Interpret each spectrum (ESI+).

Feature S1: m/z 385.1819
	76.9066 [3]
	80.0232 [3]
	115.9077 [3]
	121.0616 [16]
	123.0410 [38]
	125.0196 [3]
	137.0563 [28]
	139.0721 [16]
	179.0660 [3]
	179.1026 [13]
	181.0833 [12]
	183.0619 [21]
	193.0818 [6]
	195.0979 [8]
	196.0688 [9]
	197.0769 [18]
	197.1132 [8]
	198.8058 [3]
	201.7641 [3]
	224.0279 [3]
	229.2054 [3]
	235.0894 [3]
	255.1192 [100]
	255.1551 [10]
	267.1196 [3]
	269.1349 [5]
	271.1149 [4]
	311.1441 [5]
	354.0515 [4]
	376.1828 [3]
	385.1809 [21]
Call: Ion formula probably C17H30NaO8+. Observed at 6.6 min.
Peak assignments: m/z 385.1809 C17H30NaO8+ (precursor); m/z 269.1349 C12H22NaO5+; m/z 255.1551 C12H24NaO4+; m/z 255.1192 C11H20NaO5+; m/z 197.1132 C9H18NaO3+; m/z 197.0769 C8H14NaO4+; m/z 195.0979 C9H16NaO3+; m/z 183.0619 C7H12NaO4+; m/z 181.0833 C8H14NaO3+; m/z 179.1026 C9H16NaO2+; m/z 139.0721 C6H12NaO2+; m/z 137.0563 C6H10NaO2+; m/z 123.0410 C5H8NaO2+; m/z 121.0616 C6H10NaO+

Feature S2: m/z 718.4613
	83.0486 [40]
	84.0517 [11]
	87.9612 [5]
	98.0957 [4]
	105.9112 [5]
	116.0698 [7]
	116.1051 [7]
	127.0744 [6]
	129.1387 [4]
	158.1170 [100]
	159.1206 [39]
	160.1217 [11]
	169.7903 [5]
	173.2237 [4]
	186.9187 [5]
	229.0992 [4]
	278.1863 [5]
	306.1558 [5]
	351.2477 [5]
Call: Ion formula probably C39H64N3O9+. Observed at 6.7 min.
Peak assignments: m/z 351.2477 C16H35N2O6+; m/z 158.1170 C8H16NO2+; m/z 129.1387 C7H17N2+; m/z 127.0744 C7H11O2+; m/z 116.0698 C5H10NO2+; m/z 98.0957 C6H12N+; m/z 83.0486 C5H7O+

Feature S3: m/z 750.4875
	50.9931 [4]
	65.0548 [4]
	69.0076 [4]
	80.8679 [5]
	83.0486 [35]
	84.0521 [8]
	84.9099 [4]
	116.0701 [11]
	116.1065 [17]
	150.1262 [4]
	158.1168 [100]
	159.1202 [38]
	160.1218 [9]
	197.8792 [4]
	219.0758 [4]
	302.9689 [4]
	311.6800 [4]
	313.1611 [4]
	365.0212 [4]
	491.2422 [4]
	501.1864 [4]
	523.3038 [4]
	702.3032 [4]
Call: Ion formula probably C40H68N3O10+. Observed at 6.7 min.
Ranked candidates for C40H67N3O10 [M+H]+: COC1(C)CC(OC2C(C)C(=O)N(C)C(Cc3ccccc3)C(=O)N(C)CC(C)CC(C)(O)C(OC3OC(C)CC(N(C)C)C3O)C2C)OC(C)C1O: 0.13; none of these: 0.87
Peak assignments: m/z 158.1168 C8H16NO2+; m/z 150.1262 C10H16N+; m/z 116.1065 C6H14NO+; m/z 116.0701 C5H10NO2+; m/z 83.0486 C5H7O+

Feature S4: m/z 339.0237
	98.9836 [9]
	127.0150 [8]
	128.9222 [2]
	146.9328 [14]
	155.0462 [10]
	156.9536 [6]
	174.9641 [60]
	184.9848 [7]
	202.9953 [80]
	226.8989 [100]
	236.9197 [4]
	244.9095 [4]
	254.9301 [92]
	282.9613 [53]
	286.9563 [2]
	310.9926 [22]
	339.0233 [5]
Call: Ion formula probably C8H21O6P2S2+. Observed at 6.7 min.
Ranked candidates for C8H20O6P2S2 [M+H]+: CCOP(=O)(OCC)SSP(=O)(OCC)OCC: 0.36; none of these: 0.64
Peak assignments: m/z 339.0233 C8H21O6P2S2+ (precursor); m/z 310.9926 C6H17O6P2S2+; m/z 282.9613 C4H13O6P2S2+; m/z 254.9301 C2H9O6P2S2+; m/z 226.8989 H5O6P2S2+; m/z 202.9953 C4H12O3PS2+; m/z 174.9641 C2H8O3PS2+

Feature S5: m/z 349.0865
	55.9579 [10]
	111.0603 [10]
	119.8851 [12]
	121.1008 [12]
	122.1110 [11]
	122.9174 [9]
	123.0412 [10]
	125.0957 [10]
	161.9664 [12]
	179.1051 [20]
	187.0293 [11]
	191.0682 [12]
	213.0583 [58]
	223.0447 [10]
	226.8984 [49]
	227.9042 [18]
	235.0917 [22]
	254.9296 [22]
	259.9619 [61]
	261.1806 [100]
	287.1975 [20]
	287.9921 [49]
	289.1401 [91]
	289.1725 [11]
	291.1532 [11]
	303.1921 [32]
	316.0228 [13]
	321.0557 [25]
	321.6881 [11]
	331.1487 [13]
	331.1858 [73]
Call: Losses from the precursor: C2H4 to 321.0557. Low-mass fragments fit 125.0957 C8H13O+, 121.1008 C9H13+. Observed at 6.7 min.

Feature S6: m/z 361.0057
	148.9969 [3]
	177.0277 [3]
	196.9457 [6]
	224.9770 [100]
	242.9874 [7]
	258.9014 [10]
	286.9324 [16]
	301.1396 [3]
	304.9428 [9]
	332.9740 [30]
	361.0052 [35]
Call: Reads as inorganic or metal-containing ion. Observed at 6.7 min.

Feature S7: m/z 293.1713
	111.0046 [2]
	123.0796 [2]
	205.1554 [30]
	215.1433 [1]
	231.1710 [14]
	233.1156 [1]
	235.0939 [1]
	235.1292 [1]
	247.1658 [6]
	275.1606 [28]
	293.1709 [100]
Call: C15H26NaO4+; most likely C15H26O4 as [M+Na]+. No structure assigned. Observed at 6.7 min.
Peak assignments: m/z 293.1709 C15H26NaO4+ (precursor); m/z 275.1606 C15H24NaO3+; m/z 247.1658 C14H24NaO2+; m/z 231.1710 C14H24NaO+; m/z 205.1554 C12H22NaO+; m/z 123.0796 C8H11O+; m/z 111.0046 C3H4NaO3+

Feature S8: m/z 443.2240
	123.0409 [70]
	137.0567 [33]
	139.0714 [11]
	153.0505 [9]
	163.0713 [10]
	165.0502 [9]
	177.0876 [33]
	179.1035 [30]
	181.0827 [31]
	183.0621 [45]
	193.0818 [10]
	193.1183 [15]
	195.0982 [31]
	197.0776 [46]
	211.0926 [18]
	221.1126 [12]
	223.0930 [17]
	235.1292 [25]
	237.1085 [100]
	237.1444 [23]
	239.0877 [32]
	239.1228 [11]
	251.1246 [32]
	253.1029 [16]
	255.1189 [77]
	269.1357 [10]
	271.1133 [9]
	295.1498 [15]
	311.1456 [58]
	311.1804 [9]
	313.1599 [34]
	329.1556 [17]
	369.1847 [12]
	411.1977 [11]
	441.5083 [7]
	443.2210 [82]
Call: Ion formula probably C20H36NaO9+. Another ion of the same compound would help confirm this. Observed at 6.8 min.
Peak assignments: m/z 443.2210 C20H36NaO9+ (precursor); m/z 411.1977 C19H32NaO8+; m/z 329.1556 C14H26NaO7+; m/z 311.1456 C14H24NaO6+; m/z 295.1498 C14H24NaO5+; m/z 271.1133 C11H20NaO6+; m/z 269.1357 C12H22NaO5+; m/z 255.1189 C11H20NaO5+; m/z 253.1029 C11H18NaO5+; m/z 251.1246 C12H20NaO4+; m/z 239.0877 C10H16NaO5+; m/z 237.1444 C12H22NaO3+; m/z 237.1085 C11H18NaO4+; m/z 235.1292 C12H20NaO3+; m/z 223.0930 C10H16NaO4+; m/z 211.0926 C9H16NaO4+; m/z 197.0776 C8H14NaO4+; m/z 195.0982 C9H16NaO3+; m/z 193.1183 C10H18NaO2+; m/z 193.0818 C9H14NaO3+; m/z 183.0621 C7H12NaO4+; m/z 181.0827 C8H14NaO3+; m/z 179.1035 C9H16NaO2+; m/z 177.0876 C9H14NaO2+; m/z 139.0714 C6H12NaO2+; m/z 137.0567 C6H10NaO2+; m/z 123.0409 C5H8NaO2+

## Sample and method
MS platform: LTQ Orbitrap Elite
Sample metadata: run type: standard; material: sea spray aerosol on filter
Project: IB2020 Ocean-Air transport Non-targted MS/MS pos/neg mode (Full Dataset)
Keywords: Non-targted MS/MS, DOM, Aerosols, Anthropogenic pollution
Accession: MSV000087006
